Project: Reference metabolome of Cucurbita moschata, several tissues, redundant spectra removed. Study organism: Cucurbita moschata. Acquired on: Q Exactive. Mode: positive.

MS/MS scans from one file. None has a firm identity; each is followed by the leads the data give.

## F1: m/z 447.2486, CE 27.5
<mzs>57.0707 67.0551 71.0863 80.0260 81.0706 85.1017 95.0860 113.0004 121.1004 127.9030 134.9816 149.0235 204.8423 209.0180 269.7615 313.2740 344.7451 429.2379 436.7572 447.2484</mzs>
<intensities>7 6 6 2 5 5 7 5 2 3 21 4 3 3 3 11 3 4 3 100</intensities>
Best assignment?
Ion C20H41NaO7P+, likely [M+Na]+ of C20H41O7P; structure open. Class: Glycerophospholipids. (p = 0.89).
Ranked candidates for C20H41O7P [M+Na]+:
  CCCCCCCCCCCCCCCC(=O)OCC(O)COP(=O)(O)OC 51%
  CCCCCCCCCCCCCCCC(=O)OC(CO)COP(=O)(O)OC (in silico) 5%
  none of these 44%
Fragment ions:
  447.2484 precursor
  429.2379 C20H39NaO6P+ loss of H2O
  313.2740 C19H37O3+
  149.0235 C8H5O3+
  134.9816 CH5NaO4P+
  95.0860 C7H11+
  85.1017 C6H13+
  81.0706 C6H9+
  80.0260 C5H4O+•
  71.0863 C5H11+
  67.0551 C5H7+
  57.0707 C4H9+

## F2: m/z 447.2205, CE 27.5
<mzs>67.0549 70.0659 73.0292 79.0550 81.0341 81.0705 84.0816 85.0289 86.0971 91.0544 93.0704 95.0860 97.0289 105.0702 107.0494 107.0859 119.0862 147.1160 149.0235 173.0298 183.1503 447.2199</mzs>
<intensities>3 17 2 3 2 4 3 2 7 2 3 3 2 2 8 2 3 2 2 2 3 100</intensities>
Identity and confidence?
Fragments with one fitting formula: 119.0862 C9H11+, 107.0859 C8H11+, 107.0494 C7H7O+, 105.0702 C8H9+, 97.0289 C5H5O2+, 95.0860 C7H11+, 93.0704 C7H9+, 91.0544 C7H7+, 86.0971 C5H12N+, 85.0289 C4H5O2+, 81.0705 C6H9+, 81.0341 C5H5O+, 79.0550 C6H7+, 67.0549 C5H7+.

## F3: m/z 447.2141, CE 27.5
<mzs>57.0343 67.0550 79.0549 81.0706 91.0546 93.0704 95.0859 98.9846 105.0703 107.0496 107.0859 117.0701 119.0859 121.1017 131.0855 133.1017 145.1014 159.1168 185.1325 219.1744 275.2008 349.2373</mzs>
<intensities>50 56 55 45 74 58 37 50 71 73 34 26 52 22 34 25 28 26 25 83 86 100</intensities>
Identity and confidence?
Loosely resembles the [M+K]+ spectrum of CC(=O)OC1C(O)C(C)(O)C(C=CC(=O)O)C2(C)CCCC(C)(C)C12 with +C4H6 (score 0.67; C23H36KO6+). Tentative formulas, best first: C21H36O8P+ 0.71. The first would be C21H35O8P as [M+H]+. If C21H36O8P+: assigned ions: 349.2373 C21H33O4+, 275.2008 C18H27O2+, 219.1744 C15H23O+, 185.1325 C14H17+, 159.1168 C12H15+, 145.1014 C11H13+, 133.1017 C10H13+, 131.0855 C10H11+, 121.1017 C9H13+, 119.0859 C9H11+, 117.0701 C9H9+, 107.0859 C8H11+, 107.0496 C7H7O+, 105.0703 C8H9+, 98.9846 H4O4P+, 95.0859 C7H11+, 93.0704 C7H9+, 91.0546 C7H7+, 81.0706 C6H9+, 79.0549 C6H7+, 67.0550 C5H7+, 57.0343 C3H5O+. Mass differences fit H3PO4 to 349.2373.

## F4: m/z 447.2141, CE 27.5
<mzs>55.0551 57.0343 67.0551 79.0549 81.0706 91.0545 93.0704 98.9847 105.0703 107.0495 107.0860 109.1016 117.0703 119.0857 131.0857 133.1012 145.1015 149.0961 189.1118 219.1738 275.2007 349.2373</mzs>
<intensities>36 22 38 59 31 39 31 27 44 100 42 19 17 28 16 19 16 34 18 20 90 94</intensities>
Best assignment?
Mass differences fit H3PO4 to 349.2373. Fragments with one fitting formula: 149.0961 C10H13O+, 145.1015 C11H13+, 133.1012 C10H13+, 131.0857 C10H11+, 119.0857 C9H11+, 117.0703 C9H9+, 109.1016 C8H13+, 107.0860 C8H11+, 107.0495 C7H7O+, 105.0703 C8H9+, 93.0704 C7H9+, 91.0545 C7H7+, 81.0706 C6H9+, 79.0549 C6H7+.

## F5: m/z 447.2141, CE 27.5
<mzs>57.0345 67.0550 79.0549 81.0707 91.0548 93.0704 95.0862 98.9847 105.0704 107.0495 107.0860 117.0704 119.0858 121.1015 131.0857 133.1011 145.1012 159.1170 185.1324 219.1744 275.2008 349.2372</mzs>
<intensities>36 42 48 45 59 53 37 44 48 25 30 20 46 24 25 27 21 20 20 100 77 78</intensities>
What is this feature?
Mass differences fit H3PO4 to 349.2372. Fragments with one fitting formula: 159.1170 C12H15+, 145.1012 C11H13+, 133.1011 C10H13+, 131.0857 C10H11+, 121.1015 C9H13+, 119.0858 C9H11+, 117.0704 C9H9+, 107.0860 C8H11+, 107.0495 C7H7O+, 105.0704 C8H9+, 95.0862 C7H11+, 93.0704 C7H9+, 91.0548 C7H7+, 79.0549 C6H7+.

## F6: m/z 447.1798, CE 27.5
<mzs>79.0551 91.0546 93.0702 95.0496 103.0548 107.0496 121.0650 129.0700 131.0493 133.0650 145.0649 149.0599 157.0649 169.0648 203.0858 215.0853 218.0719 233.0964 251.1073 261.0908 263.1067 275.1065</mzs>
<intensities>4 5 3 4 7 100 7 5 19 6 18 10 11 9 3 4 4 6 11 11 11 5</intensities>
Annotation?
Ion formula probably C27H27O6+. (p = 0.78).
Fragment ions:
  275.1065 C19H15O2+
  263.1067 C18H15O2+
  261.0908 C18H13O2+
  251.1073 C17H15O2+
  233.0964 C17H13O+
  215.0853 C17H11+
  169.0648 C12H9O+
  157.0649 C11H9O+
  149.0599 C9H9O2+
  145.0649 C10H9O+
  133.0650 C9H9O+
  131.0493 C9H7O+
  129.0700 C10H9+
  121.0650 C8H9O+
  107.0496 C7H7O+
  103.0548 C8H7+
  91.0546 C7H7+

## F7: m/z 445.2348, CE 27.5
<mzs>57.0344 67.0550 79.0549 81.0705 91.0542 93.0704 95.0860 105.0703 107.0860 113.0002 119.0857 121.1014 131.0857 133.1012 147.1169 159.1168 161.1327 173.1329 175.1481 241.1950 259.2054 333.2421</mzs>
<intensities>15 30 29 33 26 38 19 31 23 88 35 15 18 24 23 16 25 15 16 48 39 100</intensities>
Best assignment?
Ion C22H38O7P+, likely [M+H]+ of C22H37O7P; structure open. (p = 0.84).
Ranked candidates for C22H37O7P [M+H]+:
  CCC=CCC=CCC=CCC=CCCCCC(=O)OCC(O)COP(=O)(O)OC (in silico) 8%
  CCC=CCC=CCC=CCC=CCCCCC(=O)OC(CO)COP(=O)(O)OC (in silico) 3%
  none of these 89%
Fragment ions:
  241.1950 C18H25+
  175.1481 C13H19+
  173.1329 C13H17+
  161.1327 C12H17+
  159.1168 C12H15+
  147.1169 C11H15+
  133.1012 C10H13+
  131.0857 C10H11+
  121.1014 C9H13+
  119.0857 C9H11+
  113.0002 CH6O4P+
  107.0860 C8H11+
  105.0703 C8H9+
  95.0860 C7H11+
  93.0704 C7H9+
  91.0542 C7H7+
  81.0705 C6H9+
  79.0549 C6H7+
  67.0550 C5H7+
  57.0344 C3H5O+

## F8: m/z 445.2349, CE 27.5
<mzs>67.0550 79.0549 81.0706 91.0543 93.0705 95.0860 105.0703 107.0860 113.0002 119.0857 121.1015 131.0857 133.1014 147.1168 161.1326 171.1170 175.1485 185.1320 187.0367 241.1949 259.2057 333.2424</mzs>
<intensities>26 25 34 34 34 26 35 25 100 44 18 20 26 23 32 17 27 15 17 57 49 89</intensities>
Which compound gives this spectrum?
Ion C22H38O7P+, likely [M+H]+ of C22H37O7P; structure open. (p = 0.84).
Ranked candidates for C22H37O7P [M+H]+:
  CCC=CCC=CCC=CCC=CCCCCC(=O)OCC(O)COP(=O)(O)OC (in silico) 8%
  CCC=CCC=CCC=CCC=CCCCCC(=O)OC(CO)COP(=O)(O)OC (in silico) 3%
  none of these 89%
Fragment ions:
  333.2424 C21H33O3+
  259.2057 C18H27O+
  241.1949 C18H25+
  187.0367 C4H12O6P+
  175.1485 C13H19+
  171.1170 C13H15+
  161.1326 C12H17+
  147.1168 C11H15+
  133.1014 C10H13+
  131.0857 C10H11+
  121.1015 C9H13+
  119.0857 C9H11+
  113.0002 CH6O4P+
  107.0860 C8H11+
  105.0703 C8H9+
  95.0860 C7H11+
  93.0705 C7H9+
  91.0543 C7H7+
  81.0706 C6H9+
  79.0549 C6H7+
  67.0550 C5H7+
